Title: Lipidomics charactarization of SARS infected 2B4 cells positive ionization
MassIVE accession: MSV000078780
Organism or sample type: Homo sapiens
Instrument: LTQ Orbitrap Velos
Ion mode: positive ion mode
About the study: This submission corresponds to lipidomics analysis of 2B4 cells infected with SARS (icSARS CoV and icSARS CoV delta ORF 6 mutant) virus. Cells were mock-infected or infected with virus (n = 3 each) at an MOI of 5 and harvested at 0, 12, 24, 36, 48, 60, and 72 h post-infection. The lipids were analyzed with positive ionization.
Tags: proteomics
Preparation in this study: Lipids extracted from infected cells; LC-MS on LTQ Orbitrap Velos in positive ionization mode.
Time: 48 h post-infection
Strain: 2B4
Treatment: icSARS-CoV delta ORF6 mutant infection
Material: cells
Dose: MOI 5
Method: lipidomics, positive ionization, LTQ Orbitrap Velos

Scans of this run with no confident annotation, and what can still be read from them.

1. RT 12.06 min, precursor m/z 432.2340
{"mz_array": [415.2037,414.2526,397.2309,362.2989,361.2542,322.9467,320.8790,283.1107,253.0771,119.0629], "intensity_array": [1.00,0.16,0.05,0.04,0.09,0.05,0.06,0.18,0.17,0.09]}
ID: Tentative composition C24H34NO6+. A better scan would help confirm this.

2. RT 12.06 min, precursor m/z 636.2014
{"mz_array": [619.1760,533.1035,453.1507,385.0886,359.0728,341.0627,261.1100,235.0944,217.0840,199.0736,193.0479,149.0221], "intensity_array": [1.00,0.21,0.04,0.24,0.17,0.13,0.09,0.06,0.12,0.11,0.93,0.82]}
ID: Ion C33H34NO12+, likely [M+NH4]+ of C33H30O12; structure open.
Fragment ions: 619.1760: C33H31O12+ (loss of NH3); 533.1035: C28H21O11+; 385.0886: C20H17O8+; 359.0728: C18H15O8+; 341.0627: C18H13O7+; 261.1100: C15H17O4+; 235.0944: C13H15O4+; 217.0840: C13H13O3+; 199.0736: C13H11O2+; 193.0479: C10H9O4+; 149.0221: C8H5O3+

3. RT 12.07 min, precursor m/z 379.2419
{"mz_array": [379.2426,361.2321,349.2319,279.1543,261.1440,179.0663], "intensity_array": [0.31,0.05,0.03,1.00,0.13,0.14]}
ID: Tentative composition C20H36NaO5+.
Fragment ions: 379.2426: C20H36NaO5+ precursor; 361.2321: C20H34NaO4+ (loss of H2O); 279.1543: C14H24NaO4+; 261.1440: C14H22NaO3+; 179.0663: C8H12NaO3+

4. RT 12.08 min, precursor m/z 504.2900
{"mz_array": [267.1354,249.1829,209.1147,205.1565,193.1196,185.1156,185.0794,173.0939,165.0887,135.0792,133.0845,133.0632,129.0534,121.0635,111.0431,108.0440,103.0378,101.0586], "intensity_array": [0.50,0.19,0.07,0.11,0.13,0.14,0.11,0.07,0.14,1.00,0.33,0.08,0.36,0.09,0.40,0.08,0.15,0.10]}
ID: Fragments with one fitting formula: 135.0792 C9H11O+, 133.0845 C6H13O3+, 129.0534 C6H9O3+, 121.0635 C8H9O+, 111.0431 C6H7O2+, 108.0440 C6H6NO+, 103.0378 C4H7O3+, 101.0586 C5H9O2+. Possible markers: 133.0845 (polyethylene glycol unit). Formula: undetermined. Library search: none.

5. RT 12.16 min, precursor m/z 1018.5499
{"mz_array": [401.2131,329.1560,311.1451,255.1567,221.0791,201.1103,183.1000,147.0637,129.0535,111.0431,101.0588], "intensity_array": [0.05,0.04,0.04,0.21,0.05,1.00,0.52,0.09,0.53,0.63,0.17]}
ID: Ion C50H84NO20+, likely [M+NH4]+ of C50H80O20; structure open.
Fragment ions: 401.2131: C20H33O8+; 255.1567: C14H23O4+; 221.0791: C12H13O4+; 201.1103: C10H17O4+; 183.1000: C10H15O3+; 147.0637: C6H11O4+; 129.0535: C6H9O3+; 111.0431: C6H7O2+; 101.0588: C5H9O2+
Possible structures for C50H80O20 [M+NH4]+ (probability): O=C1CCCCC(=O)OCCCCOC(=O)CCCCC(=O)OCCCCOC(=O)CCCCC(=O)OCCCCOC(=O)CCCCC(=O)OCCCCOC(=O)CCCCC(=O)OCCCCO1: 13%; none of these: 87%

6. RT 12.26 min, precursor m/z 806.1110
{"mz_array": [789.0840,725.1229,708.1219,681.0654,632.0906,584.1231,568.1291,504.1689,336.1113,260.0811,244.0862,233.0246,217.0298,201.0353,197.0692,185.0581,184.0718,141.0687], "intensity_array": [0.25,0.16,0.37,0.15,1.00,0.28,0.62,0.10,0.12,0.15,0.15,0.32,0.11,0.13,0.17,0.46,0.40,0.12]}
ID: Mass differences fit NH3 to 789.0840. Fragments with one fitting formula: 141.0687 C11H9+. Formula: undetermined. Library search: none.

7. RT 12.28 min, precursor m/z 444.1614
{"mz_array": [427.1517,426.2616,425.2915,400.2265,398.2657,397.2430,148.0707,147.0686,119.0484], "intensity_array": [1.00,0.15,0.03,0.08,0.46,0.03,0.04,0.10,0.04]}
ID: The ion is C23H26NO8+. A better scan would help confirm this. Much of the strong signal is not assigned to this ion.

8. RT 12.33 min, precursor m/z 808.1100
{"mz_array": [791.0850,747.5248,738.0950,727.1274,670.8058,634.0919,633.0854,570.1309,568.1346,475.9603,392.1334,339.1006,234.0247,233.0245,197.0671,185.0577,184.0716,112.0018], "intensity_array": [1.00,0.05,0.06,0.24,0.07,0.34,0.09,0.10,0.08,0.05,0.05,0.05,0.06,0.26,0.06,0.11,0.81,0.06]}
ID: Mass differences fit NH3 to 791.0850. Fragments with one fitting formula: 112.0018 C4H2NO3+. Formula: undetermined. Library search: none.
